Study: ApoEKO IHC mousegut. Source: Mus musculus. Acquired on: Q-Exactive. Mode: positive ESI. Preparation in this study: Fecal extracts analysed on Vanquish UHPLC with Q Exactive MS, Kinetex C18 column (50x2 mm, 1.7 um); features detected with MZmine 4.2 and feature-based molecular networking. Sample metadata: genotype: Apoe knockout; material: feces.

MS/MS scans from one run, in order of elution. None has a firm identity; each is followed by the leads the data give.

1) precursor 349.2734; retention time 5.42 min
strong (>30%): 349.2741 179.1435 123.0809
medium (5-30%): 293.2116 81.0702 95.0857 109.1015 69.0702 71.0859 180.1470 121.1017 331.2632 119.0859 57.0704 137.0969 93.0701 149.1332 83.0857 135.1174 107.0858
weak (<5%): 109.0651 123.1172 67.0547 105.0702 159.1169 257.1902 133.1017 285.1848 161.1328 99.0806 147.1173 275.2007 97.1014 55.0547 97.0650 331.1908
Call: Likely formula C22H36O3 ([M+H]+, ion C22H37O3+). This scan alone may not settle the call. Estimated probability 0.76.
Possible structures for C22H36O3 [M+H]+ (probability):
12,15-Epoxy-13,14-dimethyleicosa-10,12,14-trienoic acid, CCCCCc1oc(C=CCCCCCCCCC(=O)O)c(C)c1C 0.38
something else 0.62
Peak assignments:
m/z 349.2741 C22H37O3+ precursor
m/z 331.2632 C22H35O2+ (loss of H2O)
m/z 293.2116 C18H29O3+ (loss of C4H8)
m/z 275.2007 C18H27O2+ (loss of C4H10O)
m/z 179.1435 C12H19O+
m/z 161.1328 C12H17+
m/z 159.1169 C12H15+
m/z 149.1332 C11H17+
m/z 147.1173 C11H15+
m/z 137.0969 C9H13O+
m/z 135.1174 C10H15+
m/z 133.1017 C10H13+
m/z 123.1172 C9H15+
m/z 123.0809 C8H11O+
m/z 121.1017 C9H13+
m/z 119.0859 C9H11+
m/z 109.1015 C8H13+
m/z 109.0651 C7H9O+
m/z 107.0858 C8H11+
m/z 105.0702 C8H9+
m/z 99.0806 C6H11O+
m/z 97.1014 C7H13+
m/z 97.0650 C6H9O+
m/z 95.0857 C7H11+
m/z 93.0701 C7H9+
m/z 83.0857 C6H11+
m/z 81.0702 C6H9+
m/z 71.0859 C5H11+
m/z 69.0702 C5H9+
m/z 67.0547 C5H7+
m/z 57.0704 C4H9+
m/z 55.0547 C4H7+

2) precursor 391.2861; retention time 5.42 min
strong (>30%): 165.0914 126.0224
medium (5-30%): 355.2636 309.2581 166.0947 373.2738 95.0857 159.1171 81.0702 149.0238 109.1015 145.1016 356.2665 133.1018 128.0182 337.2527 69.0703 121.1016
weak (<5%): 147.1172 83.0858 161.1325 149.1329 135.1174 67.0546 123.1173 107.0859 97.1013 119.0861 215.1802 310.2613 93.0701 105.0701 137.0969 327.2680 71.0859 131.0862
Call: Tentative composition C24H39O4+. Estimated probability 0.59.
Possible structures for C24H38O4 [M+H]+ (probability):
9'-Carboxy-alpha-chromanol, Cc1c(C)c2c(c(C)c1O)CCC(C)(CCCC(C)CCCC(C)C(=O)O)O2 0.11
Apocholic acid, CC(CCC(=O)O)C1CCC2=C3CCC4CC(O)CCC4(C)C3CC(O)C21C 0.07
something else 0.82
Peak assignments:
m/z 373.2738 C24H37O3+ (loss of H2O)
m/z 355.2636 C24H35O2+ (loss of 2 H2O)
m/z 337.2527 C24H33O+ (loss of 3 H2O)
m/z 309.2581 C23H33+ (loss of CH6O4)
m/z 165.0914 C10H13O2+
m/z 161.1325 C12H17+
m/z 159.1171 C12H15+
m/z 149.1329 C11H17+
m/z 149.0238 C8H5O3+
m/z 147.1172 C11H15+
m/z 145.1016 C11H13+
m/z 135.1174 C10H15+
m/z 133.1018 C10H13+
m/z 123.1173 C9H15+
m/z 121.1016 C9H13+
m/z 109.1015 C8H13+
m/z 95.0857 C7H11+
m/z 83.0858 C6H11+
m/z 81.0702 C6H9+
m/z 69.0703 C5H9+
m/z 67.0546 C5H7+

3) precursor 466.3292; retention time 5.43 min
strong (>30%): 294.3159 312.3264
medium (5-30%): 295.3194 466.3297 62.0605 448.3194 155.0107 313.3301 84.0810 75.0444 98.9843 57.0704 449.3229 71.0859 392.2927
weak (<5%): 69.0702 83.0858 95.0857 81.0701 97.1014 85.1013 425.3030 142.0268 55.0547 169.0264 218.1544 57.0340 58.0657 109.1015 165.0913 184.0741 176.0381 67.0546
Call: Likely the lipid LPE O-18:1 (C23H48NO6P, [M+H]+). Estimated probability 0.76.
Peak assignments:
m/z 466.3297 C23H49NO6P+ precursor
m/z 448.3194 C23H47NO5P+ (loss of H2O)
m/z 392.2927 C20H43NO4P+ (loss of C3H6O2)
m/z 312.3264 C20H42NO+
m/z 294.3159 C20H40N+
m/z 155.0107 C3H8O5P+
m/z 98.9843 H4O4P+
m/z 97.1014 C7H13+
m/z 95.0857 C7H11+
m/z 85.1013 C6H13+
m/z 84.0810 C5H10N+
m/z 83.0858 C6H11+
m/z 81.0701 C6H9+
m/z 75.0444 C3H7O2+
m/z 71.0859 C5H11+
m/z 69.0702 C5H9+
m/z 62.0605 C2H8NO+
m/z 57.0704 C4H9+

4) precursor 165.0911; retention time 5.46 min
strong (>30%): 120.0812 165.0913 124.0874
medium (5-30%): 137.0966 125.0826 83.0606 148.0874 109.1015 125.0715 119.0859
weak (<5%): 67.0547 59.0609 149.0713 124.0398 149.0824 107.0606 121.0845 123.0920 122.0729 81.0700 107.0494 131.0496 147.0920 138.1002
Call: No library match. Formula: undetermined. Neutral losses: CO to 137.0966. Fragments with one fitting formula: 148.0874 C8H10N3+, 137.0966 C9H13O+, 125.0715 C6H9N2O+, 124.0874 C6H10N3+, 120.0812 C8H10N+, 119.0859 C9H11+, 109.1015 C8H13+.

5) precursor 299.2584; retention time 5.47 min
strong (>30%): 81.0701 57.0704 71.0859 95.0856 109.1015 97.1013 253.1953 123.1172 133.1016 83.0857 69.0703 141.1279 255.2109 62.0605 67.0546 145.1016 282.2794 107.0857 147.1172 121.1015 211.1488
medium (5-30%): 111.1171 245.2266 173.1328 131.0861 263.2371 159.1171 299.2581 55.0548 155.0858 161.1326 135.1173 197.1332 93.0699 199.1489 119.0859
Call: Likely formula C18H34O3 ([M+H]+, ion C18H35O3+). Likely class: Fatty Acyls. Estimated probability 0.80.
Possible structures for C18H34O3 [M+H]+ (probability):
9-Oxooctadecanoic acid, CCCCCCCCCC(=O)CCCCCCCC(=O)O 0.46
10-Oxooctadecanoic acid, CCCCCCCCC(=O)CCCCCCCCC(=O)O 0.05
FA 18:1+1O, CCCCCCCCC1OC1CCCCCCCC(=O)O 0.04
something else 0.45
Peak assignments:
m/z 299.2581 C18H35O3+ precursor
m/z 263.2371 C18H31O+ (loss of 2 H2O)
m/z 245.2266 C18H29+ (loss of 3 H2O)
m/z 161.1326 C12H17+
m/z 159.1171 C12H15+
m/z 147.1172 C11H15+
m/z 145.1016 C11H13+
m/z 141.1279 C9H17O+
m/z 135.1173 C10H15+
m/z 133.1016 C10H13+
m/z 131.0861 C10H11+
m/z 123.1172 C9H15+
m/z 121.1015 C9H13+
m/z 119.0859 C9H11+
m/z 111.1171 C8H15+
m/z 109.1015 C8H13+
m/z 107.0857 C8H11+
m/z 97.1013 C7H13+
m/z 95.0856 C7H11+
m/z 93.0699 C7H9+
m/z 83.0857 C6H11+
m/z 81.0701 C6H9+
m/z 71.0859 C5H11+
m/z 69.0703 C5H9+
m/z 67.0546 C5H7+
m/z 57.0704 C4H9+
m/z 55.0548 C4H7+

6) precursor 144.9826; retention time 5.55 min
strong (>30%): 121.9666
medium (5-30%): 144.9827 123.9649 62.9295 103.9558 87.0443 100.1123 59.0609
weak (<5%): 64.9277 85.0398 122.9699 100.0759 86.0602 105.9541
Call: Likely inorganic or metal-containing ion. Estimated probability 0.80.

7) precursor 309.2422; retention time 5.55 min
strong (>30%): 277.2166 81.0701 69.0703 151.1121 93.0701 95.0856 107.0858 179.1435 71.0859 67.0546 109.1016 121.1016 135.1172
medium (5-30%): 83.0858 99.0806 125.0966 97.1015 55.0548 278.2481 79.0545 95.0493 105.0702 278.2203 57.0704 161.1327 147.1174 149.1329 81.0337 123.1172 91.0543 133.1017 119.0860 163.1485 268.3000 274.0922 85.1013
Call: Likely the lipid FA 18:3;O methyl ester (C19H32O3, [M+H]+). Estimated probability 0.73.
Peak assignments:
m/z 277.2166 C18H29O2+ (loss of CH4O)
m/z 179.1435 C12H19O+
m/z 163.1485 C12H19+
m/z 161.1327 C12H17+
m/z 151.1121 C10H15O+
m/z 149.1329 C11H17+
m/z 147.1174 C11H15+
m/z 135.1172 C10H15+
m/z 133.1017 C10H13+
m/z 125.0966 C8H13O+
m/z 123.1172 C9H15+
m/z 121.1016 C9H13+
m/z 119.0860 C9H11+
m/z 109.1016 C8H13+
m/z 107.0858 C8H11+
m/z 105.0702 C8H9+
m/z 99.0806 C6H11O+
m/z 97.1015 C7H13+
m/z 95.0856 C7H11+
m/z 95.0493 C6H7O+
m/z 93.0701 C7H9+
m/z 91.0543 C7H7+
m/z 85.1013 C6H13+
m/z 83.0858 C6H11+
m/z 81.0701 C6H9+
m/z 81.0337 C5H5O+
m/z 79.0545 C6H7+
m/z 71.0859 C5H11+
m/z 69.0703 C5H9+
m/z 67.0546 C5H7+
m/z 57.0704 C4H9+
m/z 55.0548 C4H7+

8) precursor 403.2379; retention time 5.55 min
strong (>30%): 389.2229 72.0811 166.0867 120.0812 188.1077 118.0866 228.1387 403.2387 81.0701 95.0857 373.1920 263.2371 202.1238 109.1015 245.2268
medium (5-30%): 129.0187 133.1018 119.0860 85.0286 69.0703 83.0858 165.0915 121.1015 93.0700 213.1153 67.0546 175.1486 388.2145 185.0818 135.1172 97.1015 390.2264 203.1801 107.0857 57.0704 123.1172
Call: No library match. Formula candidates: C26H31N2O2+ (score 0.46, explains 92%). Fragments with one fitting formula: 135.1172 C10H15+, 133.1018 C10H13+, 129.0187 C5H5O4+, 123.1172 C9H15+, 121.1015 C9H13+, 120.0812 C8H10N+, 119.0860 C9H11+, 118.0866 C5H12NO2+, 109.1015 C8H13+, 107.0857 C8H11+, 97.1015 C7H13+, 95.0857 C7H11+, 93.0700 C7H9+, 85.0286 C4H5O2+, 83.0858 C6H11+, 81.0701 C6H9+, 72.0811 C4H10N+, 69.0703 C5H9+, 67.0546 C5H7+, 57.0704 C4H9+.

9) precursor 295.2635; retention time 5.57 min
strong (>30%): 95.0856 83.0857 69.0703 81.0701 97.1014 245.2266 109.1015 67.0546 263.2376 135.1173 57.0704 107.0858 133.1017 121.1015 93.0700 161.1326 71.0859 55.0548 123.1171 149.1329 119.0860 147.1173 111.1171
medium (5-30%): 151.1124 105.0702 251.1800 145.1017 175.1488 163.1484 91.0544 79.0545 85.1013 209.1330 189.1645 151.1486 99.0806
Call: A weak lead: FA 18:1;O methyl ester, C19H36O3, [M+H-H2O]+. Estimated probability 0.65.
Peak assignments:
m/z 263.2376 C18H31O+ (loss of CH4O)
m/z 245.2266 C18H29+ (loss of CH6O2)
m/z 163.1484 C12H19+
m/z 161.1326 C12H17+
m/z 151.1486 C11H19+
m/z 151.1124 C10H15O+
m/z 149.1329 C11H17+
m/z 147.1173 C11H15+
m/z 145.1017 C11H13+
m/z 135.1173 C10H15+
m/z 133.1017 C10H13+
m/z 123.1171 C9H15+
m/z 121.1015 C9H13+
m/z 119.0860 C9H11+
m/z 111.1171 C8H15+
m/z 109.1015 C8H13+
m/z 107.0858 C8H11+
m/z 105.0702 C8H9+
m/z 99.0806 C6H11O+
m/z 97.1014 C7H13+
m/z 95.0856 C7H11+
m/z 93.0700 C7H9+
m/z 91.0544 C7H7+
m/z 85.1013 C6H13+
m/z 83.0857 C6H11+
m/z 81.0701 C6H9+
m/z 79.0545 C6H7+
m/z 71.0859 C5H11+
m/z 69.0703 C5H9+
m/z 67.0546 C5H7+
m/z 57.0704 C4H9+
m/z 55.0548 C4H7+

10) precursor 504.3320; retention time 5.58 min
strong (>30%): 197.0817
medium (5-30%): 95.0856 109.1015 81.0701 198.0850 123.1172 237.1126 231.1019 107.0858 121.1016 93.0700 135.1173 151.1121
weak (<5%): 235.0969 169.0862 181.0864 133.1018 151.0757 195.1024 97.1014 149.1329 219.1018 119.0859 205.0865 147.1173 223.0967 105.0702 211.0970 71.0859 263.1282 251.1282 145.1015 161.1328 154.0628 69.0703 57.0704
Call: Likely formula C29H42O6 ([M+NH4]+, ion C29H46NO6+). Estimated probability 0.89.
Peak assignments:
m/z 237.1126 C13H17O4+
m/z 235.0969 C13H15O4+
m/z 231.1019 C14H15O3+
m/z 197.0817 C10H13O4+
m/z 195.1024 C11H15O3+
m/z 181.0864 C10H13O3+
m/z 169.0862 C9H13O3+
m/z 151.1121 C10H15O+
m/z 151.0757 C9H11O2+
m/z 135.1173 C10H15+
m/z 133.1018 C10H13+
m/z 123.1172 C9H15+
m/z 121.1016 C9H13+
m/z 109.1015 C8H13+
m/z 107.0858 C8H11+
m/z 95.0856 C7H11+
m/z 93.0700 C7H9+
m/z 81.0701 C6H9+

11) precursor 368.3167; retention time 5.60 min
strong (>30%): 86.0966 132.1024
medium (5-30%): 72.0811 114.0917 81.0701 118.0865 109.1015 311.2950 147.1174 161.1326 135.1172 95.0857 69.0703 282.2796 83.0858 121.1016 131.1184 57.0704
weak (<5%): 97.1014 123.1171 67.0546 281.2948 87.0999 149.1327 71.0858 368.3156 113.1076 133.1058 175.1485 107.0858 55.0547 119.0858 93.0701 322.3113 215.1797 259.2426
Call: Likely the lipid FA 16:1 amide of leucine (C22H41NO3, [M+H]+). Estimated probability 0.82.
Peak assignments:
m/z 368.3156 C22H42NO3+ precursor
m/z 311.2950 C20H39O2+ (loss of C2H3NO)
m/z 282.2796 C18H36NO+ (loss of C4H6O2)
m/z 161.1326 C12H17+
m/z 149.1327 C11H17+
m/z 147.1174 C11H15+
m/z 135.1172 C10H15+
m/z 132.1024 C6H14NO2+
m/z 123.1171 C9H15+
m/z 121.1016 C9H13+
m/z 118.0865 C5H12NO2+
m/z 114.0917 C6H12NO+
m/z 109.1015 C8H13+
m/z 97.1014 C7H13+
m/z 95.0857 C7H11+
m/z 86.0966 C5H12N+
m/z 83.0858 C6H11+
m/z 81.0701 C6H9+
m/z 72.0811 C4H10N+
m/z 69.0703 C5H9+
m/z 67.0546 C5H7+
m/z 57.0704 C4H9+

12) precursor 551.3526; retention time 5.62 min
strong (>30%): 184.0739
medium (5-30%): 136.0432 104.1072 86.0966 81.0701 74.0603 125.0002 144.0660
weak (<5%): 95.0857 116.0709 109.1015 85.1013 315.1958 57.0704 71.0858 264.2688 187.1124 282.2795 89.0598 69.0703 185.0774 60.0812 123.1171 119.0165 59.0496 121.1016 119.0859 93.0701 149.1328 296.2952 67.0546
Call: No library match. Formula candidates: C30H51N2O5S+ (score 0.28, explains 96%). Fragments with one fitting formula: 144.0660 C6H10NO3+, 104.1072 C5H14NO+, 86.0966 C5H12N+, 81.0701 C6H9+, 74.0603 C3H8NO+.

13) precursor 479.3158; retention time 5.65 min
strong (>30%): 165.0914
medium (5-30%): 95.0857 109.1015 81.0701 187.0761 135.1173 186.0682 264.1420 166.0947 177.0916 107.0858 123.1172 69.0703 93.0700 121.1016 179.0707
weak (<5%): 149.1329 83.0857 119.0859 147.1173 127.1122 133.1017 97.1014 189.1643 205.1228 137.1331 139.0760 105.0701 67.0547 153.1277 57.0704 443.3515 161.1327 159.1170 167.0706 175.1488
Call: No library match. Formula candidates: C31H43O4+ (score 0.81, explains 91%). If C31H43O4+: peaks explained: 187.0761 C12H11O2+, 179.0707 C10H11O3+, 177.0916 C11H13O2+, 165.0914 C10H13O2+, 149.1329 C11H17+, 147.1173 C11H15+, 135.1173 C10H15+, 127.1122 C8H15O+, 123.1172 C9H15+, 121.1016 C9H13+, 119.0859 C9H11+, 109.1015 C8H13+, 107.0858 C8H11+, 95.0857 C7H11+, 93.0700 C7H9+, 83.0857 C6H11+, 81.0701 C6H9+, 69.0703 C5H9+.

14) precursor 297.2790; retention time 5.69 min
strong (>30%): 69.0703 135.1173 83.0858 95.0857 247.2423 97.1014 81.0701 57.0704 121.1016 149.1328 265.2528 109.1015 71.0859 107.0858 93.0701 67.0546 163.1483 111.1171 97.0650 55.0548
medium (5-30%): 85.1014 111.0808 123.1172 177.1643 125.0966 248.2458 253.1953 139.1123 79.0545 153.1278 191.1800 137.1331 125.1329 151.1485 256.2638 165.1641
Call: A weak lead: FA 18:1 methyl ester, C19H36O2, [M+H]+. Estimated probability 0.65.
Peak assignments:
m/z 265.2528 C18H33O+ (loss of CH4O)
m/z 247.2423 C18H31+ (loss of CH6O2)
m/z 165.1641 C12H21+
m/z 163.1483 C12H19+
m/z 153.1278 C10H17O+
m/z 151.1485 C11H19+
m/z 149.1328 C11H17+
m/z 139.1123 C9H15O+
m/z 137.1331 C10H17+
m/z 135.1173 C10H15+
m/z 125.1329 C9H17+
m/z 125.0966 C8H13O+
m/z 123.1172 C9H15+
m/z 121.1016 C9H13+
m/z 111.1171 C8H15+
m/z 111.0808 C7H11O+
m/z 109.1015 C8H13+
m/z 107.0858 C8H11+
m/z 97.1014 C7H13+
m/z 97.0650 C6H9O+
m/z 95.0857 C7H11+
m/z 93.0701 C7H9+
m/z 85.1014 C6H13+
m/z 83.0858 C6H11+
m/z 81.0701 C6H9+
m/z 79.0545 C6H7+
m/z 71.0859 C5H11+
m/z 69.0703 C5H9+
m/z 67.0546 C5H7+
m/z 57.0704 C4H9+
m/z 55.0548 C4H7+

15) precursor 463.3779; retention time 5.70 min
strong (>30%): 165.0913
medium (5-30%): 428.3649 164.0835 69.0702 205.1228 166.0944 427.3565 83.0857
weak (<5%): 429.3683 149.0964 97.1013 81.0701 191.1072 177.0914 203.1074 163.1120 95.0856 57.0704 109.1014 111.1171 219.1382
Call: [M+H]+ of C29H50O4; a weak lead is Cc1c(C)c2c(c(C)c1O)CCC(C)(CCCC(C)CCCC(C)(O)CCCC(C)(C)O)O2 or something close to it. Likely class: Prenol lipids. Estimated probability 0.51.
Possible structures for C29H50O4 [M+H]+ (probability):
Cc1c(C)c2c(c(C)c1O)CCC(C)(CCCC(C)CCCC(C)(O)CCCC(C)(C)O)O2 0.15
Cc1c(C)c2c(c(C)c1O)CCC(C)(CCCC(C)CC(O)CC(C)CCCC(C)(C)O)O2 0.05
something else 0.80
Peak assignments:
m/z 428.3649 C29H48O2+•
m/z 427.3565 C29H47O2+ (loss of 2 H2O)
m/z 205.1228 C13H17O2+
m/z 191.1072 C12H15O2+
m/z 165.0913 C10H13O2+
m/z 164.0835 C10H12O2+•
m/z 149.0964 C10H13O+
m/z 97.1013 C7H13+
m/z 83.0857 C6H11+
m/z 81.0701 C6H9+
m/z 69.0702 C5H9+

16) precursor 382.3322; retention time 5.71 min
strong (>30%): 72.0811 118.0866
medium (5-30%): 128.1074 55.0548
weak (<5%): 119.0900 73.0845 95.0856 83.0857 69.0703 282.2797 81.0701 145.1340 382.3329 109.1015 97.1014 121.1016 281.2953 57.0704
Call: A weak lead: FA 18:1 amide of valine, C23H43NO3, [M+H]+. Estimated probability 0.60.
Peak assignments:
m/z 382.3329 C23H44NO3+ precursor
m/z 128.1074 C7H14NO+
m/z 118.0866 C5H12NO2+
m/z 72.0811 C4H10N+
m/z 55.0548 C4H7+
